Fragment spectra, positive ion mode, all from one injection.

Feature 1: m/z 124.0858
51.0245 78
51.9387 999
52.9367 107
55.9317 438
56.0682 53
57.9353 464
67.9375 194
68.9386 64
Likely inorganic or metal-containing ion. Retention 0.9 min.

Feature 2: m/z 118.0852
50.0148 754
51.0228 999 C4H3+ (CH9NO2 lost)
52.0240 75
55.9352 65
58.0652 393 C3H8N+ (C2H4O2 lost)
62.0179 65
63.0234 64
72.9357 32
74.0131 58
Best ion formula, uncertain: C5H12NO2+. Likely class: Carboxylic acids and derivatives. Retention 1.1 min.

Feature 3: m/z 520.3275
87.0404 130
89.0586 999 C4H9O2+
99.0399 181
100.0467 36
151.0149 117
198.8899 51
203.8944 60
219.0387 96
260.8287 108
[M+NH4]+ of C22H46O12; best candidate, uncertain: undecaethylene glycol, OCCOCCOCCOCCOCCOCCOCCOCCOCCOCCOCCO. Likely class: Organooxygen compounds. This scan alone may not settle the call. Retention 1.1 min.
Candidates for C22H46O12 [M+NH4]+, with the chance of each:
- undecaethylene glycol, OCCOCCOCCOCCOCCOCCOCCOCCOCCOCCOCCO (53%)
- none of these (47%)

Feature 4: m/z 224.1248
51.0223 329 C4H3+
52.0275 170
53.0375 164 C4H5+
65.0380 580 C5H5+
72.9360 206
77.0370 999 C6H5+
84.0019 48
91.0520 738
92.0515 76
107.8965 108
115.0484 110
127.0582 315
Composition C12H18NO3+; not identified further. This scan alone may not settle the call. Retention 0.7 min.

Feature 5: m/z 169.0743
50.0171 172
51.0231 317 C4H3+
62.0129 313
63.0224 779 C5H3+
65.0379 667 C5H5+
74.0147 186
75.0212 185
77.0385 247 C6H5+ (C5H4N2 lost)
88.0311 310
89.0376 999 C7H5+ (C4H4N2 lost)
113.0398 327 C9H5+ (C2H4N2 lost)
114.0453 201
115.0540 353 C9H7+ (C2H2N2 lost)
140.0455 300
[M+H]+ of C11H8N2; best candidate, uncertain: Norharman, c1ccc2c(c1)[nH]c1cnccc12. Retention 1.0 min.
Candidates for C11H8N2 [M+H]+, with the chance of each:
- Norharman, c1ccc2c(c1)[nH]c1cnccc12 (52%)
- C1=Cc2c[nH]c3cccc(c23)C=N1 (4%)
- none of these (44%)

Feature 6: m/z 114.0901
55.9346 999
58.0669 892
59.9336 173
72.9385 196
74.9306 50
Composition C6H12NO+; not identified further. This scan alone may not settle the call. Some main peaks are unassigned, so the spectrum may be mixed. Retention 0.9 min.

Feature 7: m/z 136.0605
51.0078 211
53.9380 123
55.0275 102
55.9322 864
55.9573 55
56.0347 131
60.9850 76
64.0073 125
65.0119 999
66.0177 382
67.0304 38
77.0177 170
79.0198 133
Composition C5H6N5+; not identified further. This scan alone may not settle the call. Some main peaks are unassigned, so the spectrum may be mixed. Retention 0.8 min.

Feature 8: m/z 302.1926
55.0163 171 C3H3O+
55.0532 238 C4H7+
56.0196 85
58.0643 591 C3H8N+
62.0591 87 C2H8NO+
67.0544 279 C5H7+
68.0485 91 C4H6N+
77.0382 123 C6H5+
81.0684 159 C6H9+
84.0794 999 C5H10N+
93.0671 105
112.9625 96
113.8846 211
256.2552 80
Ion C15H28NO5+, likely [M+H]+ of C15H27NO5; structure open. Retention 0.7 min.
Candidates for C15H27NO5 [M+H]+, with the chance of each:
- CC1(C)CC(OC(=O)CCC(=O)O)CC(C)(C)N1CCO (11%)
- CC1(C)CC(O)CC(C)(C)N1CCOC(=O)CCC(=O)O (4%)
- none of these (85%)

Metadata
Organism or sample type: Antarctic bacteria
MS platform: Agilent QTOF
Run details: medium: ES; treatment: lipopolysaccharide (LPS)
Data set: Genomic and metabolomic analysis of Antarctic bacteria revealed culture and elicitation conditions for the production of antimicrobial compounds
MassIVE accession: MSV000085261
